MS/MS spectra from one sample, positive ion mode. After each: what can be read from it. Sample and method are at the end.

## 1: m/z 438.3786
57.071|156 C4H9+ / 69.070|105 C5H9+ / 71.086|110 C5H11+ / 81.070|179 C6H9+ / 89.060|999 / 95.086|174 C7H11+ / 109.101|120 C8H13+ / 133.086|629 / 164.107|105 C10H14NO+ / 239.148|152 C10H23O6+
Assignment: Tentative composition C23H52NO6+. Elutes at 3674 s.
Chance of each structure for C23H48O6 [M+NH4]+: 2-[2-[2-[2-(2-tridecoxyethoxy)ethoxy]ethoxy]ethoxy]ethanol, CCCCCCCCCCCCCOCCOCCOCCOCCOCCO: 0.12; not listed: 0.88

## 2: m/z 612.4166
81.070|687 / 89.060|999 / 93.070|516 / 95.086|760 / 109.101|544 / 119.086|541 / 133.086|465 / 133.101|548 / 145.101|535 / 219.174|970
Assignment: By mass alone: 145.101 C11H13+, 133.101 C10H13+, 133.086 C6H13O3+, 119.086 C9H11+, 109.101 C8H13+, 95.086 C7H11+, 93.070 C7H9+, 89.060 C4H9O2+, 81.070 C6H9+. Often a marker: 133.086 (polyethylene glycol unit), 89.060 (polyethylene glycol unit); isomers are possible. No formula scored well. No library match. Elutes at 3674 s.

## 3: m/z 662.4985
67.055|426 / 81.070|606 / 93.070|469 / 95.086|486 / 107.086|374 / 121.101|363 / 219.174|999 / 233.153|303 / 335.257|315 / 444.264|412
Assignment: Tentative formulas, best first: C39H68NO7+ 0.79. The first would be C39H67NO7 as [M+H]+. Under C39H68NO7+: fragments: 335.257 C21H35O3+, 233.153 C15H21O2+, 219.174 C15H23O+, 121.101 C9H13+, 107.086 C8H11+, 95.086 C7H11+, 93.070 C7H9+, 81.070 C6H9+, 67.055 C5H7+. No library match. Elutes at 3675 s.

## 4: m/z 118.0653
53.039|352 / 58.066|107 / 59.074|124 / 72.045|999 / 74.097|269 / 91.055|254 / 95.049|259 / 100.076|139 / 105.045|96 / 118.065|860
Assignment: Composition C8H8N+; not identified further. Elutes at 3676 s.

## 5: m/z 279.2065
57.071|108 C4H9+ / 69.070|53 C5H9+ / 81.070|88 C6H9+ / 95.086|95 C7H11+ / 109.101|63 C8H13+ / 149.023|673 / 150.027|58 / 219.174|999 C15H23O+ loss of CH4N2O / 220.177|206 / 249.090|40
Assignment: Tentative composition C16H27N2O2+. Elutes at 3678 s.
Chance of each structure for C16H26N2O2 [M+H]+: (3,5-ditert-butyl-4-hydroxyphenyl)methylurea, CC(C)(C)c1cc(CNC(N)=O)cc(C(C)(C)C)c1O: 0.13; CN(Cc1cc(C(C)(C)C)c(O)c(C(C)(C)C)c1)N=O (in silico): 0.09; not listed: 0.78

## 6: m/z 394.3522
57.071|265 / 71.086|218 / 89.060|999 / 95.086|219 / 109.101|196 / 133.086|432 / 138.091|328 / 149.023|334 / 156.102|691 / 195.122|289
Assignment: By mass alone: 156.102 C8H14NO2+, 149.023 C8H5O3+, 138.091 C8H12NO+, 133.086 C6H13O3+, 109.101 C8H13+, 95.086 C7H11+, 89.060 C4H9O2+, 71.086 C5H11+. Often a marker: 149.023 (phthalate), 133.086 (polyethylene glycol unit), 89.060 (polyethylene glycol unit); isomers are possible. No formula scored well. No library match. Elutes at 3678 s.

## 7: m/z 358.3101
57.071|259 C4H9+ / 69.070|247 C5H9+ / 71.086|191 C5H11+ / 81.070|137 C6H9+ / 83.086|257 C6H11+ / 94.065|999 C6H8N+ / 95.086|147 C7H11+ / 97.101|239 C7H13+ / 120.044|411 C7H6NO+ / 358.310|252 precursor
Assignment: Ion C24H40NO+, likely [M+H]+ of C24H39NO; structure open. Elutes at 3680 s.

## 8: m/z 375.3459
57.071|289 C4H9+ / 71.086|265 C5H11+ / 85.102|159 C6H13+ / 89.060|999 / 94.066|126 / 95.086|94 C7H11+ / 133.086|153 / 136.112|571 / 332.294|263 / 333.297|163
Assignment: Tentative composition C22H47O4+. Elutes at 3681 s.
Chance of each structure for C22H46O4 [M+H]+: 2-[2-(2-hexadecoxyethoxy)ethoxy]ethanol, CCCCCCCCCCCCCCCCOCCOCCOCCO: 0.29; not listed: 0.71

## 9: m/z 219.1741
203.143|105 C14H19O+ loss of CH4 / 204.146|19 / 205.158|12 / 219.174|999 precursor
Assignment: Ion C15H23O+, likely [M+H]+ of C15H22O; structure open. Elutes at 3682 s.

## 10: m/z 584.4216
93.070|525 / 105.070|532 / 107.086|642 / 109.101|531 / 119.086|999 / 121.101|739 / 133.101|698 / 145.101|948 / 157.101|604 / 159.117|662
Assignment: By mass alone: 159.117 C12H15+, 157.101 C12H13+, 145.101 C11H13+, 133.101 C10H13+, 121.101 C9H13+, 119.086 C9H11+, 109.101 C8H13+, 107.086 C8H11+, 105.070 C8H9+, 93.070 C7H9+. No formula scored well. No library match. Elutes at 3683 s.

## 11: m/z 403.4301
57.071|346 C4H9+ / 67.055|557 C5H7+ / 69.070|506 C5H9+ / 81.070|998 C6H9+ / 83.086|455 C6H11+ / 95.086|999 C7H11+ / 97.101|493 C7H13+ / 109.101|707 C8H13+ / 123.117|340 C9H15+ / 219.173|221
Assignment: Tentative composition C29H55+. Elutes at 3685 s.

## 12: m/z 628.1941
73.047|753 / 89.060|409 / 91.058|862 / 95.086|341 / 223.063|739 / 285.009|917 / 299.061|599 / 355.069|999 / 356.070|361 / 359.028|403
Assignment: Likely siloxane background ion. Elutes at 3685 s.

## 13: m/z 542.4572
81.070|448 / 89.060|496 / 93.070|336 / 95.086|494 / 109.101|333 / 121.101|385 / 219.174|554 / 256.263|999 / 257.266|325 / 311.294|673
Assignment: By mass alone: 121.101 C9H13+, 109.101 C8H13+, 95.086 C7H11+, 93.070 C7H9+, 89.060 C4H9O2+, 81.070 C6H9+. Often a marker: 89.060 (polyethylene glycol unit); isomers are possible. No formula scored well. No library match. Elutes at 3686 s.

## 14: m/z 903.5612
503.243|567 / 521.255|292 / 537.249|571 C32H33N4O4+ / 538.256|999 C29H36N3O7+ / 539.260|285 / 547.233|285 C33H31N4O4+ / 565.244|761 C33H33N4O5+ / 566.248|275 / 607.254|423 C35H35N4O6+ / 625.264|332
Assignment: Tentatively C=Cc1c(C)c2cc3nc(c4c5nc(cc6[nH]c(cc1[nH]2)c(C)c6CC)C(C)=C5C(=O)OC4(O)C(=O)OC)C(CCC(=O)OCC=C(C)CCCC(C)CCCC(C)CCCC(C)C)C3C or a related isomer (C55H74N4O7, [M+H]+). Likely class: Tetrapyrroles and derivatives. Elutes at 3687 s.
Chance of each structure for C55H74N4O7 [M+H]+: C=Cc1c(C)c2cc3nc(c4c5nc(cc6[nH]c(cc1[nH]2)c(C)c6CC)C(C)=C5C(=O)OC4(O)C(=O)OC)C(CCC(=O)OCC=C(C)CCCC(C)CCCC(C)CCCC(C)C)C3C: 0.55; not listed: 0.45

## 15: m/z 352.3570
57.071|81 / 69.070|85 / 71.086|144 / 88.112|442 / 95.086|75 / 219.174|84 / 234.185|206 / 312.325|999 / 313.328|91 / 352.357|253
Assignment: Composition C23H46NO+; not identified further. Elutes at 3691 s.

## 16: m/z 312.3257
57.071|67 C4H9+ / 71.086|54 C5H11+ / 72.045|92 C3H6NO+ / 81.070|34 C6H9+ / 83.086|37 C6H11+ / 85.102|39 C6H13+ / 95.086|42 C7H11+ / 219.174|39 / 310.310|122 / 312.325|999 precursor
Assignment: Ion C20H42NO+, likely [M+H]+ of C20H41NO; structure open. Elutes at 3691 s.

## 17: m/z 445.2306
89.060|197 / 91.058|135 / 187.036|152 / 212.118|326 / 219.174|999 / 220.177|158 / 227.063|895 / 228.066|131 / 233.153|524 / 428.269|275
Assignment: By mass alone: 89.060 C4H9O2+. Often a marker: 89.060 (polyethylene glycol unit); isomers are possible. No formula scored well. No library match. Elutes at 3692 s.

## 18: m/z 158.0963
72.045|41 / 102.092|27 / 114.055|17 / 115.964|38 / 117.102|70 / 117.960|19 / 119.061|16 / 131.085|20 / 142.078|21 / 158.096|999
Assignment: Tentative composition C11H12N+. This spectrum alone may not be enough to confirm it. Elutes at 3692 s.

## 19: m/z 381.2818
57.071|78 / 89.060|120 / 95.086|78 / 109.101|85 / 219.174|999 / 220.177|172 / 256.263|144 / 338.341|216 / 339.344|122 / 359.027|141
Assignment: By mass alone: 109.101 C8H13+, 95.086 C7H11+, 89.060 C4H9O2+. No formula scored well. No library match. Elutes at 3692 s.

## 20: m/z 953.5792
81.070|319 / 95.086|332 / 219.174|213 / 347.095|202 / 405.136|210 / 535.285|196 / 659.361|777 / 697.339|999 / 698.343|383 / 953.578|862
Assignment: By mass alone: 95.086 C7H11+, 81.070 C6H9+. No formula scored well. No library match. Elutes at 3693 s.

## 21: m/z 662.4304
81.070|150 C6H9+ / 95.086|132 C7H11+ / 109.101|118 C8H13+ / 212.118|162 / 219.174|999 C15H23O+ / 220.177|146 / 233.153|332 C15H21O2+ / 444.264|365 / 445.267|104 / 495.265|109
Assignment: Tentative composition C30H64NO14+. This spectrum alone may not be enough to confirm it. Elutes at 3695 s.

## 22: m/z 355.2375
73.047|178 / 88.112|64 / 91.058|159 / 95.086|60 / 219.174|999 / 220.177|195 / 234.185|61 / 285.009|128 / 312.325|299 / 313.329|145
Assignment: Tentatively 1-[(3,5-ditert-butyl-4-hydroxyphenyl)methyl]-3-phenylurea, CC(C)(C)c1cc(CNC(=O)Nc2ccccc2)cc(C(C)(C)C)c1O or a related isomer (C22H30N2O2, [M+H]+). Some main peaks are unassigned, so the spectrum may be mixed. Elutes at 3695 s.

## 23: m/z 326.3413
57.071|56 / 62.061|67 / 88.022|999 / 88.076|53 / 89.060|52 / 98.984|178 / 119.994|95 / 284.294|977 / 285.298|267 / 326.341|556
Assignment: Mass differences fit C3H6 to 284.294. By mass alone: 89.060 C4H9O2+, 88.076 C4H10NO+. No formula scored well. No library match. Elutes at 3695 s.

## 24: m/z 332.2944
94.065|999 C6H8N+ / 95.069|58 / 98.984|40 / 119.060|191 / 137.071|55 / 195.091|66 / 212.118|509 / 213.121|96 / 238.097|90 / 332.294|998 precursor
Assignment: Tentatively N-phenylhexadecanamide, CCCCCCCCCCCCCCCC(=O)Nc1ccccc1 or a related isomer (C22H37NO, [M+H]+). Elutes at 3696 s.
Chance of each structure for C22H37NO [M+H]+: N-phenylhexadecanamide, CCCCCCCCCCCCCCCC(=O)Nc1ccccc1: 0.52; not listed: 0.48

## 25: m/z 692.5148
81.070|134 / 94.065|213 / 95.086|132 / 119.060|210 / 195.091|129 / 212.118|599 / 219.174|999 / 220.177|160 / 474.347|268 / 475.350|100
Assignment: By mass alone: 119.060 C7H7N2+, 95.086 C7H11+, 94.065 C6H8N+, 81.070 C6H9+. No formula scored well. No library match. Elutes at 3696 s.

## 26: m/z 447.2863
57.071|123 C4H9+ / 89.060|148 / 95.086|124 C7H11+ / 187.036|999 C9H8NaO3+ / 212.118|359 C13H17NaO+• / 219.174|704 C15H23O+ / 220.177|226 / 227.063|543 / 228.066|182 / 428.269|222
Assignment: Ion C28H40NaO3+, likely [M+Na]+ of C28H40O3; structure open. Likely class: Prenol lipids. Another ion of the same compound would help confirm this. Elutes at 3696 s.

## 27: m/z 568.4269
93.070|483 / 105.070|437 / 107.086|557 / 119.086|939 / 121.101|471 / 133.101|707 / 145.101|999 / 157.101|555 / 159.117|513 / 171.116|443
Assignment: By mass alone: 159.117 C12H15+, 157.101 C12H13+, 145.101 C11H13+, 133.101 C10H13+, 121.101 C9H13+, 119.086 C9H11+, 107.086 C8H11+, 105.070 C8H9+, 93.070 C7H9+. Tentative formulas, best first: C36H59NO2P+ 0.08. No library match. Elutes at 3696 s.

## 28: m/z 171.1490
72.045|436 C3H6NO+ loss of C6H13N / 83.086|121 C6H11+ loss of C3H8N2O / 89.071|770 C3H9N2O+ loss of C6H10 / 92.050|86 C6H6N+ loss of C3H13NO / 93.058|80 C6H7N+• / 109.101|66 C8H13+ loss of CH6N2O / 130.159|281 / 143.085|54 / 156.093|60 / 171.149|999 precursor
Assignment: Tentatively 3-Cyclohexyl-1,1-dimethylurea, CN(C)C(=O)NC1CCCCC1 (C9H18N2O, [M+H]+). Elutes at 3696 s.
Chance of each structure for C9H18N2O [M+H]+: 3-Cyclohexyl-1,1-dimethylurea, CN(C)C(=O)NC1CCCCC1: 0.51; not listed: 0.49

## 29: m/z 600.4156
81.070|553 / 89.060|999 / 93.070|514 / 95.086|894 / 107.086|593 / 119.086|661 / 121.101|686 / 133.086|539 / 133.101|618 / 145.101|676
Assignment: By mass alone: 145.101 C11H13+, 133.101 C10H13+, 133.086 C6H13O3+, 121.101 C9H13+, 119.086 C9H11+, 107.086 C8H11+, 95.086 C7H11+, 93.070 C7H9+, 89.060 C4H9O2+, 81.070 C6H9+. Often a marker: 133.086 (polyethylene glycol unit), 89.060 (polyethylene glycol unit); isomers are possible. No formula scored well. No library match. Elutes at 3697 s.

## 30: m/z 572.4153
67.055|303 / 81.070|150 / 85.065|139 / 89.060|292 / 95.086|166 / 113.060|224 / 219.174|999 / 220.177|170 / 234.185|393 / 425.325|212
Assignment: By mass alone: 113.060 C6H9O2+, 95.086 C7H11+, 89.060 C4H9O2+, 85.065 C5H9O+, 81.070 C6H9+. Often a marker: 89.060 (polyethylene glycol unit); isomers are possible. No formula scored well. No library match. Elutes at 3697 s.

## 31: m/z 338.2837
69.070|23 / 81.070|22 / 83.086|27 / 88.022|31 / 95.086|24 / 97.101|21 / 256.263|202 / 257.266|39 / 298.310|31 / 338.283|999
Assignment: By mass alone: 97.101 C7H13+, 95.086 C7H11+, 83.086 C6H11+, 81.070 C6H9+, 69.070 C5H9+. No formula scored well. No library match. Elutes at 3697 s.

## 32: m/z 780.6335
81.070|52 C6H9+ / 86.097|59 C5H12N+ / 95.086|71 C7H11+ / 104.107|999 C5H14NO+ / 105.110|47 / 109.101|55 C8H13+ / 132.102|264 C6H14NO2+ / 167.070|61 C9H11O3+ / 219.174|232 C15H23O+ / 780.634|88 precursor
Assignment: Tentative composition C46H86NO8+. Elutes at 3697 s.

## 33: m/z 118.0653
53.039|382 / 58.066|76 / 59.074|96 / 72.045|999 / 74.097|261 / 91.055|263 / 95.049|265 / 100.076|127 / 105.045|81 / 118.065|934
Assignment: Composition C8H8N+; not identified further. Elutes at 3698 s.

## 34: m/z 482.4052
57.071|108 C4H9+ / 60.081|339 / 81.070|111 C6H9+ / 89.060|999 / 95.086|130 C7H11+ / 133.086|508 / 177.112|109 / 212.118|180 / 213.121|254 / 219.174|320 C15H23O+
Assignment: Composition C25H56NO7+; not identified further. Likely class: Organooxygen compounds. This scan alone may not settle the call. Elutes at 3699 s.

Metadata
Organism: Nelumbo nucifera
Instrument: Q Exactive
Study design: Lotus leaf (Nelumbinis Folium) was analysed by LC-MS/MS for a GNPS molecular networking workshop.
Method: Q Exactive
Material: leaf
Project: Workshop molecular network
Repository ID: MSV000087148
